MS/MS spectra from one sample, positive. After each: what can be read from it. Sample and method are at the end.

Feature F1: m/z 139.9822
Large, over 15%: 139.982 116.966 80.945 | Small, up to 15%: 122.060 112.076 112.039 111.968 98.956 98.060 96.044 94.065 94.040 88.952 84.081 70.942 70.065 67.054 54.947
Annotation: Reads as inorganic or metal-containing ion. RT = 1.0 min

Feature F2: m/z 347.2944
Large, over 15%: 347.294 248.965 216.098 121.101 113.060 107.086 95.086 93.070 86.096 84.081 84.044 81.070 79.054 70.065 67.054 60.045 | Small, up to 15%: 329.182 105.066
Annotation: Small ions: 121.101 C9H13+, 113.060 C6H9O2+, 107.086 C8H11+, 105.066 C3H9N2O2+, 95.086 C7H11+, 93.070 C7H9+, 86.096 C5H12N+, 84.081 C5H10N+, 84.044 C4H6NO+, 81.070 C6H9+, 79.054 C6H7+, 70.065 C4H8N+, 67.054 C5H7+, 60.045 C2H6NO+. No confident formula. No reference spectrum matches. RT = 1.0 min

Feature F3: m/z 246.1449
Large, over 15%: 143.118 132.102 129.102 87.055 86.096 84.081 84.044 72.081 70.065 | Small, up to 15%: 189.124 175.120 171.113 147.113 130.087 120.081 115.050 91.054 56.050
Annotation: Tentatively Gly-Gly-Ile, CCC(C)C(NC(=O)CNC(=O)CN)C(=O)O or a related isomer (C10H19N3O4, [M+H]+). Likely class: Carboxylic acids and derivatives. RT = 1.0 min.
Possible structures for C10H19N3O4 [M+H]+ (probability): Gly-Gly-Ile, CCC(C)C(NC(=O)CNC(=O)CN)C(=O)O (0.67) | Gly-Gly-Leu, CC(C)CC(NC(=O)CNC(=O)CN)C(=O)O (0.05) | something else (0.28)
Assigned peaks: 56.050 C3H6N+ | 70.065 C4H8N+ | 72.081 C4H10N+ | 84.044 C4H6NO+ | 84.081 C5H10N+ | 86.096 C5H12N+ | 87.055 C3H7N2O+ | 91.054 C7H7+ | 115.050 C4H7N2O2+ | 120.081 C8H10N+ | 129.102 C6H13N2O+ | 130.087 C6H12NO2+ | 132.102 C6H14NO2+ | 143.118 C7H15N2O+ | 147.113 C6H15N2O2+ | 171.113 C8H15N2O2+ | 189.124 C8H17N2O3+

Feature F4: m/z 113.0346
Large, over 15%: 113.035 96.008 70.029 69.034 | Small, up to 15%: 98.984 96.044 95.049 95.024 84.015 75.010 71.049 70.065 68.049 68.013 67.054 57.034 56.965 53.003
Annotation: Tentatively Uracil, O=c1cc[nH]c(=O)[nH]1 or a related isomer (C4H4N2O2, [M+H]+). Likely class: Diazines. RT = 1.0 min.
Possible structures for C4H4N2O2 [M+H]+ (probability): Uracil, O=c1cc[nH]c(=O)[nH]1 (0.44) | something else (0.56)
Assigned peaks: 70.029 C3H4NO+ | 95.024 C4H3N2O+ | 96.008 C4H2NO2+ | 113.035 precursor

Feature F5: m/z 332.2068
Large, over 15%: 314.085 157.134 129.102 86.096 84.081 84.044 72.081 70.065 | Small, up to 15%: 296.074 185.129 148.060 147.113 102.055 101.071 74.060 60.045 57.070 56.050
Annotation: C16H30NO6+; most likely C16H29NO6 as [M+H]+. No structure assigned. RT = 1.0 min.
Possible structures for C16H29NO6 [M+H]+ (probability): 3-hydroxyundecanoyl glutamic acid, CCCCCCCCC(O)CC(=O)NC(CCC(=O)O)C(=O)O (in silico) (0.16) | something else (0.84)
Assigned peaks: 56.050 C3H6N+ | 57.070 C4H9+ | 60.045 C2H6NO+ | 70.065 C4H8N+ | 72.081 C4H10N+ | 74.060 C3H8NO+ | 84.044 C4H6NO+ | 84.081 C5H10N+ | 86.096 C5H12N+ | 102.055 C4H8NO2+ | 148.060 C5H10NO4+

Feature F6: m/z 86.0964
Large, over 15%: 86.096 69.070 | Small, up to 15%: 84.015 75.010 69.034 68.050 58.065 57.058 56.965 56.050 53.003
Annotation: C5H12N+; most likely C5H11N as [M+H]+. No structure assigned. RT = 1.0 min

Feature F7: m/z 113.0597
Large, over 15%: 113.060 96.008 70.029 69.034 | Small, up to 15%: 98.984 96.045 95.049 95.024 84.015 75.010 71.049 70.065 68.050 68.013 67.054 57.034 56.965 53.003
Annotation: C6H9O2+; most likely C6H8O2 as [M+H]+. No structure assigned. RT = 1.0 min

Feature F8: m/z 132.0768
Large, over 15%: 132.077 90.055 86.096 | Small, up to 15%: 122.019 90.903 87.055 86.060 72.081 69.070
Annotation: The ion is C4H10N3O2+. Much of the strong signal is not assigned to this ion. RT = 1.0 min

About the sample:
Source: Mus musculus
Mass spectrometer: Q Exactive
Method: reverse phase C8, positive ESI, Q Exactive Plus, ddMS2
Time: 89 days post infection
Material: large intestine tissue
Health: healthy
Treatment: uninfected control
Setting: 7.5 cm from anus
Title: Mice GIMap Large-Intestine Positive
Accession: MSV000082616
